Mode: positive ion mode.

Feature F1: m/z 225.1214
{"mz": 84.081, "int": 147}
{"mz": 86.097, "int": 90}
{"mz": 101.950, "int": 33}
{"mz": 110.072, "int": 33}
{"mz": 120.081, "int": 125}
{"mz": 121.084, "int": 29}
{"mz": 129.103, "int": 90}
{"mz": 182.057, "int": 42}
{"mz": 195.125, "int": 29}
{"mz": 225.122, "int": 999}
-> Tentatively methyl (2S)-2-[(2-aminoacetyl)amino]-4-methylpentanoate, COC(=O)C(CC(C)C)NC(=O)CN or a related isomer (C9H18N2O3, [M+Na]+). Class: Carboxylic acids and derivatives. Another ion of the same compound would help confirm this. (p = 0.60). RT = 1.9 min.
Annotated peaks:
- m/z 84.081 C5H10N+
- m/z 86.097 C5H12N+
- m/z 120.081 C8H10N+
- m/z 129.103 C6H13N2O+ loss of C3H5NaO2
- m/z 225.122 C9H18N2NaO3+ precursor

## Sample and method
Species: Bacillus subtilis
Instrument: Q Exactive
Project: Bacillus-Fungus interaction IV
Keywords: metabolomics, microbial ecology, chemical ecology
